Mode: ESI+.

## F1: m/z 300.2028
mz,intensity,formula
89.061,44,C4H9O2+
105.033,13,C7H5O+
122.036,8,
133.086,22,C6H13O3+
137.061,100,C8H9O2+
149.061,5,C9H9O2+
177.113,5,
181.067,6,
283.172,5,
What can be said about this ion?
Likely Hexaethylene glycol, OCCOCCOCCOCCOCCOCCO (C12H26O7, [M+NH4]+). Class: Organooxygen compounds. Eluted at 2.0 min.
Ranked candidates for C12H26O7 [M+NH4]+: Hexaethylene glycol, OCCOCCOCCOCCOCCOCCO 86%; none of these 14%

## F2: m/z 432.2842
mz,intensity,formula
87.046,5,
89.061,76,C4H9O2+
90.066,4,
107.071,3,
133.088,100,C6H13O3+
134.090,9,
175.100,3,
177.114,40,C8H17O4+
178.118,4,
221.142,7,
239.150,2,
327.204,3,
371.233,3,
415.260,18,
Which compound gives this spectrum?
Likely Nonaethylene glycol, OCCOCCOCCOCCOCCOCCOCCOCCOCCO (C18H38O10, [M+NH4]+). Class: Organooxygen compounds. Eluted at 3.0 min.
Ranked candidates for C18H38O10 [M+NH4]+: Nonaethylene glycol, OCCOCCOCCOCCOCCOCCOCCOCCOCCO 87%; none of these 13%

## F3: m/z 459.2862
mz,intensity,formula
87.046,5,
89.061,100,C4H9O2+
107.071,6,C4H11O3+
133.088,73,C6H13O3+
134.093,7,
151.042,5,
167.073,6,
177.114,14,C8H17O4+
233.081,8,C13H13O4+
249.115,17,C14H17O4+
251.128,7,C14H19O4+
261.112,6,
457.213,5,
457.250,6,
Annotation?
Likely decaethylene glycol, OCCOCCOCCOCCOCCOCCOCCOCCOCCOCCO (C20H42O11, [M+H]+). Class: Organooxygen compounds. Eluted at 3.1 min.
Ranked candidates for C20H42O11 [M+H]+: decaethylene glycol, OCCOCCOCCOCCOCCOCCOCCOCCOCCOCCO 85%; none of these 15%

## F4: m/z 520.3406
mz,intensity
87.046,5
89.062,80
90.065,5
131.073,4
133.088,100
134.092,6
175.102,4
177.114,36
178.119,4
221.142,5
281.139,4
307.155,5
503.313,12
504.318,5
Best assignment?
Losses from the precursor: NH3 to 503.313. By mass alone: 87.046 C4H7O2+. Eluted at 3.2 min.

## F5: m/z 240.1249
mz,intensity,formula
105.035,27,C7H5O+
106.037,2,
107.087,2,
111.032,7,
126.056,100,C6H8NO2+
127.060,5,
163.077,4,C10H11O2+
240.125,12,C12H18NO4+ (precursor)
Which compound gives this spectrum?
Likely formula C12H17NO4 ([M+H]+, ion C12H18NO4+). Eluted at 2.7 min.

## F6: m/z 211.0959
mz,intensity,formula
77.039,4,C6H5+ phenyl
89.061,2,
95.050,12,C6H7O+
105.034,100,C7H5O+ benzoyl
106.036,5,
136.075,2,
149.060,54,C9H9O2+
150.061,3,
164.108,3,
Best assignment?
Likely 2-(2-Hydroxyethoxy)ethyl benzoate, O=C(OCCOCCO)c1ccccc1 (C11H14O4, [M+H]+). Class: Benzene and substituted derivatives. Eluted at 0.6 min.
Ranked candidates for C11H14O4 [M+H]+: 2-(2-Hydroxyethoxy)ethyl benzoate, O=C(OCCOCCO)c1ccccc1 75%; none of these 25%

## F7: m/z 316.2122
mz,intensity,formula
85.067,7,
99.045,4,C5H7O2+
105.034,43,C7H5O+
106.036,4,
115.039,12,C5H7O3+
123.116,5,
149.060,100,C9H9O2+
150.064,13,
159.066,30,C7H11O4+
160.068,5,
176.091,11,C7H14NO4+
216.123,71,C10H18NO4+
217.127,7,
316.213,14,C16H30NO5+ (precursor)
Identity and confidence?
Tentatively COC(=O)CCC(=O)OCCN1C(C)(C)CC(O)CC1(C)C or a related isomer (C16H29NO5, [M+H]+). Eluted at 1.4 min.
Ranked candidates for C16H29NO5 [M+H]+: COC(=O)CCC(=O)OCCN1C(C)(C)CC(O)CC1(C)C 41%; C=C(CC(=O)OC)OOCCN1C(C)(C)CC(O)CC1(C)C 7%; COC(=O)CCC(=O)OCCN1C(C)(C)CCC(O)C1(C)C 5%; none of these 47%

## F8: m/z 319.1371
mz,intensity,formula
105.034,5,C7H5O+
185.082,6,C9H13O4+
203.058,8,
215.024,3,
221.069,3,
259.095,3,
261.131,26,C10H22NaO6+
262.133,3,
303.148,8,
319.137,100,C12H24NaO8+ (precursor)
Identity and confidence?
Ion formula probably C12H24NaO8+. Eluted at 2.2 min.

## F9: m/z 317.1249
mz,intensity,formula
105.035,20,C7H5O+
149.061,57,C9H9O2+
152.048,17,
166.064,16,
167.071,43,C9H11O3+
178.063,43,
179.035,21,
181.088,14,C10H13O3+
182.058,91,
194.058,100,
195.064,20,
197.082,89,C10H13O4+
209.082,30,C11H13O4+
235.096,16,C13H15O4+
What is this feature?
Ion formula probably C14H21O8+. May be an in-source fragment. Eluted at 2.5 min.

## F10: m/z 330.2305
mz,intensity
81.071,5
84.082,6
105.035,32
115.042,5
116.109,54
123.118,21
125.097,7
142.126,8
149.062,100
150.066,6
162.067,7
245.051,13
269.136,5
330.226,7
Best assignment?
By mass alone: 125.097 C8H13O+, 123.118 C9H15+, 116.109 C6H14NO+, 84.082 C5H10N+, 81.071 C6H9+. Tentative formulas, best first: C16H33N3O2P+ 0.25. Eluted at 2.9 min.

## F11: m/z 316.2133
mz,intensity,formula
81.071,11,C6H9+
84.082,9,C5H10N+
95.086,4,C7H11+
102.092,100,C5H12NO+
103.096,5,
105.034,31,C7H5O+
115.040,12,C5H7O3+
123.118,39,C9H15+
124.120,5,
128.107,10,C7H14NO+
149.060,64,C9H9O2+
150.065,7,
316.213,24,C16H30NO5+ (precursor)
Which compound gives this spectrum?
Likely formula C16H29NO5 ([M+H]+, ion C16H30NO5+). Eluted at 2.3 min.
Ranked candidates for C16H29NO5 [M+H]+: COC(=O)CCC(=O)OCCN1C(C)(C)CC(O)CC1(C)C 21%; COC(=O)CCC(=O)OC1CC(C)(C)N(CCO)C(C)(C)C1 (in silico) 6%; none of these 73%

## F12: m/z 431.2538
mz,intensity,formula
86.098,39,C5H12N+
132.104,29,
149.060,10,C9H9O2+
151.038,13,
159.079,100,
187.075,44,
203.142,15,
229.121,45,
230.124,10,
233.078,14,C8H13N2O6+
300.159,13,
303.089,12,
318.169,16,
431.248,9,C19H35N4O7+ (precursor)
What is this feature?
Likely formula C19H34N4O7 ([M+H]+, ion C19H35N4O7+). A better scan would help confirm this. Eluted at 2.8 min.

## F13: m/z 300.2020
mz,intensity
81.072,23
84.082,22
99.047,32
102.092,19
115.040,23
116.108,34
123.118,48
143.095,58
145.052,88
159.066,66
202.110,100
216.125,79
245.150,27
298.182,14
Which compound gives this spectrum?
By mass alone: 123.118 C9H15+, 84.082 C5H10N+. Possible markers: 84.082 (lysine or pipecolate immonium). Eluted at 2.9 min.

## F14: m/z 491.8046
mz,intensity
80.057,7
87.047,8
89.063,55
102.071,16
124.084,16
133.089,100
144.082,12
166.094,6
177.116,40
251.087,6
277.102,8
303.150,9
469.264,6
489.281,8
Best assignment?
By mass alone: 144.082 C10H10N+. Eluted at 3.9 min.

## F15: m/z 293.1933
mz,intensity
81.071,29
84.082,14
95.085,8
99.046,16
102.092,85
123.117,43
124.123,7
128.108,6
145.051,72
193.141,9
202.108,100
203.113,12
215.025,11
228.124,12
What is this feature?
By mass alone: 128.108 C7H14NO+, 123.117 C9H15+, 84.082 C5H10N+, 81.071 C6H9+. Eluted at 2.7 min.

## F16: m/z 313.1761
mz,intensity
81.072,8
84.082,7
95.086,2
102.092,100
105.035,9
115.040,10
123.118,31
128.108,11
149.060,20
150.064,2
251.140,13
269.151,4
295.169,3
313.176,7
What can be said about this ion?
Tentative formulas, best first: C15H25N2O5+ 0.89. Top candidate: [M+H]+ of C15H24N2O5. If C15H25N2O5+: fragment formulas: 269.151 C13H21N2O4+, 251.140 C13H19N2O3+, 149.060 C9H9O2+, 128.108 C7H14NO+, 123.118 C9H15+, 115.040 C5H7O3+, 105.035 C7H5O+, 102.092 C5H12NO+, 84.082 C5H10N+, 81.072 C6H9+. Eluted at 2.4 min.

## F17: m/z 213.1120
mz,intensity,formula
77.040,10,
95.051,9,
105.034,100,C7H5O+
106.038,9,
107.050,8,C7H7O+
123.046,6,
135.078,3,
149.060,40,C9H9O2+
150.064,5,
151.045,3,
163.078,2,
167.070,27,C9H11O3+
Identity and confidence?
Likely formula C11H16O4 ([M+H]+, ion C11H17O4+). Eluted at 2.4 min.
Ranked candidates for C11H16O4 [M+H]+: 4-(3-hydroxypropyl)-2,6-dimethoxyphenol, COc1cc(CCCO)cc(OC)c1O 11%; 2-[2-hydroxyethoxy(phenyl)methoxy]ethanol, OCCOC(OCCO)c1ccccc1 4%; none of these 85%

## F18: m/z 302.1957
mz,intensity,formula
81.071,13,C6H9+
84.082,11,C5H10N+
95.086,5,C7H11+
102.092,100,C5H12NO+
123.117,30,C9H15+
124.083,4,
128.108,11,C7H14NO+
151.038,9,C8H7O3+
157.083,20,
187.027,7,
191.059,7,
205.039,7,
209.067,5,
302.196,22,C15H28NO5+ (precursor)
Best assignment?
Tentatively CC1(C)CC(OC(=O)CCC(=O)O)CC(C)(C)N1CCO (C15H27NO5, [M+H]+). Eluted at 0.7 min.
Ranked candidates for C15H27NO5 [M+H]+: CC1(C)CC(OC(=O)CCC(=O)O)CC(C)(C)N1CCO 61%; CC1(C)CC(O)CC(C)(C)N1CCOC(=O)CCC(=O)O 5%; CCON1C(C)(C)CC(OC(=O)CCC(=O)O)CC1(C)C 4%; CC(O)N1C(C)(C)CC(OC(=O)CCC(=O)O)CC1(C)C 3%; none of these 27%

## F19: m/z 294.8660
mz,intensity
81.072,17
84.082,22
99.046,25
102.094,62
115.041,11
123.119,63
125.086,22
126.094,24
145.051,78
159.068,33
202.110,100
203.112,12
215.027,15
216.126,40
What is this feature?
By mass alone: 84.082 C5H10N+. Possible markers: 84.082 (lysine or pipecolate immonium). Eluted at 3.2 min.

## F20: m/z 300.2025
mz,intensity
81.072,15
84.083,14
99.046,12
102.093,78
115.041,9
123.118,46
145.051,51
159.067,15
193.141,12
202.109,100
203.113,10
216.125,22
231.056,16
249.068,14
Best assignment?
Reads as magnesium adduct ion (MgC12H31NO4Na+). Eluted at 3.0 min.

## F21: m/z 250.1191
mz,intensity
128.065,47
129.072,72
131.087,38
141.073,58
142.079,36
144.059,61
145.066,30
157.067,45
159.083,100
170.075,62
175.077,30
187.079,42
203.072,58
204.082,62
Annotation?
No annotation. Eluted at 3.3 min.

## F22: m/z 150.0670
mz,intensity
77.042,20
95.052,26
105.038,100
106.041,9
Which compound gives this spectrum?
Likely formula C7H7N3O ([M+H]+, ion C7H8N3O+). Much of the strong signal is not assigned to this ion. Eluted at 3.7 min.

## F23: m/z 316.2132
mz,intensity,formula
81.071,9,C6H9+
84.082,9,C5H10N+
95.087,3,
102.092,100,C5H12NO+
103.096,4,
105.035,12,C7H5O+
115.040,10,C5H7O3+
123.117,35,C9H15+
124.122,4,
128.108,11,C7H14NO+
149.060,30,C9H9O2+
150.064,3,
184.170,2,
316.213,18,C16H30NO5+ (precursor)
What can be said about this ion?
Likely formula C16H29NO5 ([M+H]+, ion C16H30NO5+). Class: Fatty Acyls. Eluted at 2.3 min.
Ranked candidates for C16H29NO5 [M+H]+: COC(=O)CCC(=O)OCCN1C(C)(C)CC(O)CC1(C)C 21%; COC(=O)CCC(=O)OC1CC(C)(C)N(CCO)C(C)(C)C1 (in silico) 6%; none of these 73%

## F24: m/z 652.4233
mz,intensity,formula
87.046,5,
89.062,53,
131.073,5,
133.089,100,
134.092,8,
175.100,5,
177.115,36,
221.141,7,C10H21O5+
307.157,5,C17H23O5+
337.110,5,
353.201,5,
635.396,19,
636.400,5,
652.423,9,C32H62NO12+ (precursor)
Which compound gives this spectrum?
Ion formula probably C32H62NO12+. The call may need more than this one scan. Eluted at 3.5 min.

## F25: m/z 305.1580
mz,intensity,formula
122.036,2,
137.061,28,C8H9O2+
138.064,2,
149.057,1,
153.071,1,
181.064,1,
209.062,1,
241.085,1,
305.158,100,C12H26NaO7+ (precursor)
Which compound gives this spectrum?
Likely Hexaethylene glycol, OCCOCCOCCOCCOCCOCCO (C12H26O7, [M+Na]+). Another ion of the same compound would help confirm this. Eluted at 2.0 min.

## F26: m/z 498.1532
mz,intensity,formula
115.040,5,C5H7O3+
133.050,4,
153.056,20,C8H9O3+
154.063,7,
167.071,4,
170.057,7,
185.082,100,C9H13O4+
186.086,8,
194.057,4,
197.081,8,C10H13O4+
209.082,6,C11H13O4+
227.092,8,C11H15O5+
259.068,3,
268.072,4,
Identity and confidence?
Ion formula probably C19H29N3NaO9S+. Another ion of the same compound would help confirm this. Eluted at 2.5 min.

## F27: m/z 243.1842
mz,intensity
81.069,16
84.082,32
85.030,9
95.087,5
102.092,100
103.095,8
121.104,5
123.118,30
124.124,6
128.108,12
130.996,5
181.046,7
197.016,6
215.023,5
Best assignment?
By mass alone: 123.118 C9H15+, 84.082 C5H10N+. Possible markers: 84.082 (lysine or pipecolate immonium). Eluted at 1.7 min.

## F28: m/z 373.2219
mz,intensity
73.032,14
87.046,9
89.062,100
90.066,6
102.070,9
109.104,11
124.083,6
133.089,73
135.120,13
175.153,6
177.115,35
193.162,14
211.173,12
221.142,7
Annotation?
Ion formula probably C19H33O7+. Much of the strong signal is not assigned to this ion. Eluted at 3.6 min.

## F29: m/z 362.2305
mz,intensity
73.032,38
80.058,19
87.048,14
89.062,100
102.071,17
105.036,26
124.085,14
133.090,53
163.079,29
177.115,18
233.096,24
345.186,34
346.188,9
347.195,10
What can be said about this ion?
Unknown. Eluted at 3.6 min.

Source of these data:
Organism or sample type: Homo sapiens
MS platform: maXis
Preparation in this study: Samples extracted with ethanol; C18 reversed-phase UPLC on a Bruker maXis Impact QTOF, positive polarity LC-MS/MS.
Clinical group: healthy late preterm infant
Method: C18 RP-UPLC maXis Impact positive mode
Material: oral cavity swab
